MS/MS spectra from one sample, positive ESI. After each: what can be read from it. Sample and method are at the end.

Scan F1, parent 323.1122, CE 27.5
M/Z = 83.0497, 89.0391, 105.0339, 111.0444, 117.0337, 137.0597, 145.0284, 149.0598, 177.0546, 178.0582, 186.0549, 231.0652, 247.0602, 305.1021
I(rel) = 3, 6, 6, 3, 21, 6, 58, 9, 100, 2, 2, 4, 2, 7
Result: Tentatively COc1cc(C=CC(=O)OC2C(C)OC(O)C(O)C2O)ccc1O or a related isomer (C16H20O8, [M+H-H2O]+). Likely class: Cinnamic acids and derivatives.
Chance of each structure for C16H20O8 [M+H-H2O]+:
COc1cc(C=CC(=O)OC2C(C)OC(O)C(O)C2O)ccc1O 0.40
COc1cc(C=CC(=O)OC2C(O)C(C)OC(O)C2O)ccc1O 0.06
COc1cc(C=CC(=O)OC2C(O)OC(C)C(O)C2O)ccc1O 0.06
none of these 0.48
Peak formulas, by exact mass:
305.1021: C16H17O6+ (H2O lost)
231.0652: C13H11O4+ (C3H8O3 lost)
177.0546: C10H9O3+ (C6H10O4 lost)
149.0598: C9H9O2+ (C7H10O5 lost)
145.0284: C9H5O2+ (C7H14O5 lost)
137.0597: C8H9O2+ (C8H10O5 lost)
117.0337: C8H5O+
105.0339: C7H5O+
89.0391: C7H5+

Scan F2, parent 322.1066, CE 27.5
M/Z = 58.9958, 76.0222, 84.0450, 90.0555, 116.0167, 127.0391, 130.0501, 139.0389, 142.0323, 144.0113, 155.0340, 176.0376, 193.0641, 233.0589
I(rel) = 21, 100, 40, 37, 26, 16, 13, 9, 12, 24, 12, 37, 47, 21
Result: Tentatively COC(=O)CNC(=O)C(CS)NC(=O)CCC(N)C(=O)O or a related isomer (C11H19N3O6S, [M+H]+).
Chance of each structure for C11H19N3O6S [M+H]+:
COC(=O)CNC(=O)C(CS)NC(=O)CCC(N)C(=O)O 0.62
none of these 0.38
Peak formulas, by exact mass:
233.0589: C8H13N2O4S+ (C3H7NO2 lost)
193.0641: C6H13N2O3S+ (C5H7NO3 lost)
176.0376: C6H10NO3S+ (C5H10N2O3 lost)
155.0340: C7H7O4+ (C4H13N3O2S lost)
144.0113: C5H6NO2S+ (C6H14N2O4 lost)
142.0323: C6H8NOS+ (C5H12N2O5 lost)
139.0389: C7H7O3+ (C4H13N3O3S lost)
130.0501: C5H8NO3+ (C6H12N2O3S lost)
127.0391: C6H7O3+ (C5H13N3O3S lost)
116.0167: C4H6NOS+
90.0555: C3H8NO2+
84.0450: C4H6NO+
76.0222: C2H6NS+
58.9958: C2H3S+

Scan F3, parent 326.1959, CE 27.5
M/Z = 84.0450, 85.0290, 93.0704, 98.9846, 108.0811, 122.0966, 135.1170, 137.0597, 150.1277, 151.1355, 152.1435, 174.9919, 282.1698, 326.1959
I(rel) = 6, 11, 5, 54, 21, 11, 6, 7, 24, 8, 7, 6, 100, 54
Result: Ion formula probably C17H28NO5+. This spectrum alone may not be enough to confirm it.
Peak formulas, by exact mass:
326.1959: precursor
282.1698: C15H24NO4+ (C2H4O lost)
152.1435: C10H18N+ (C7H10O5 lost)
150.1277: C10H16N+ (C7H12O5 lost)
137.0597: C8H9O2+ (C9H19NO3 lost)
135.1170: C10H15+ (C7H13NO5 lost)
122.0966: C8H12N+
108.0811: C7H10N+
93.0704: C7H9+
85.0290: C4H5O2+
84.0450: C4H6NO+

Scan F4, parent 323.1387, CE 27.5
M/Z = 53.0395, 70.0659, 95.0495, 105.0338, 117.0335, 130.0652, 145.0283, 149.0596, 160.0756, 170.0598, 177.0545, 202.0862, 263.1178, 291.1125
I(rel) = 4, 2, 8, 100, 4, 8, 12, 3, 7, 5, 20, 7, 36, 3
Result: Likely methyl (2S)-2-benzamido-3-(1H-indol-3-yl)propanoate, COC(=O)C(Cc1c[nH]c2ccccc12)NC(=O)c1ccccc1 (C19H18N2O3, [M+H]+).
Chance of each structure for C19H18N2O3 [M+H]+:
methyl (2S)-2-benzamido-3-(1H-indol-3-yl)propanoate, COC(=O)C(Cc1c[nH]c2ccccc12)NC(=O)c1ccccc1 0.82
none of these 0.18
Peak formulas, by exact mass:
263.1178: C17H15N2O+ from *C(Cc1c[nH]c2ccccc12)NC(=O)c1ccccc1
202.0862: C12H12NO2+ from *C(Cc1c[nH]c2ccccc12)C(=O)OC
177.0545: C10H9O3+ (C9H10N2 lost)
170.0598: C11H8NO+ (C8H11NO2 lost)
160.0756: C10H10NO+ (C9H9NO2 lost)
145.0283: C9H5O2+ (C10H14N2O lost)
130.0652: C9H8N+ indolylmethyl (quinolinium)
105.0338: C7H5O+ benzoyl
95.0495: C6H7O+

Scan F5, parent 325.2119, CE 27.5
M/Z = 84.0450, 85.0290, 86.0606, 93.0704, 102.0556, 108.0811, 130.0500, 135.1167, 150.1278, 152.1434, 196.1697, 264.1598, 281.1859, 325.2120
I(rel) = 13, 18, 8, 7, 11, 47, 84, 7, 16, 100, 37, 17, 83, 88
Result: Mass differences fit C5H7NO3 to 196.1697. Fragments with one fitting formula: 152.1434 C10H18N+, 150.1278 C10H16N+, 135.1167 C10H15+, 130.0500 C5H8NO3+, 108.0811 C7H10N+, 93.0704 C7H9+.

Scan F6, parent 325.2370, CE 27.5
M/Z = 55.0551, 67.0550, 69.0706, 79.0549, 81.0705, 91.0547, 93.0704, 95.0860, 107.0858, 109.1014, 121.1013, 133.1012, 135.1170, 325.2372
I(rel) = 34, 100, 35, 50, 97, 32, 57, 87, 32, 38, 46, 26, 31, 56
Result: Likely the lipid MG 16:3 (C19H32O4, [M+H]+).
Peak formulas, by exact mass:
325.2372: precursor
135.1170: C10H15+ (C9H18O4 lost)
133.1012: C10H13+ (C9H20O4 lost)
121.1013: C9H13+
109.1014: C8H13+
107.0858: C8H11+
95.0860: C7H11+
93.0704: C7H9+
91.0547: C7H7+
81.0705: C6H9+
79.0549: C6H7+
69.0706: C5H9+
67.0550: C5H7+
55.0551: C4H7+

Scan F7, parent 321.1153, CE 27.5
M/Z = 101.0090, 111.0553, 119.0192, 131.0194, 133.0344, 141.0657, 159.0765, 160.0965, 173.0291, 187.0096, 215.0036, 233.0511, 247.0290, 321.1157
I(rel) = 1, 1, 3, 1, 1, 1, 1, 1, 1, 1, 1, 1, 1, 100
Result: Fragments with one fitting formula: 160.0965 C7H14NO3+, 159.0765 C6H11N2O3+, 141.0657 C6H9N2O2+, 111.0553 C5H7N2O+.

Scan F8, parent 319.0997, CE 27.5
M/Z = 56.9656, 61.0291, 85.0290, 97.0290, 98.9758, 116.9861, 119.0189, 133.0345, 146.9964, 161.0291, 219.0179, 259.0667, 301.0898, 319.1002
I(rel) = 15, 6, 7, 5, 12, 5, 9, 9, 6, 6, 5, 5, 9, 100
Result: Mass differences fit H2O to 301.0898.

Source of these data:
Study organism: Morella rubra
Instrument: Q Exactive
Data set: Reference metabolome of Morella rubra, several tissues, redundant spectra removed
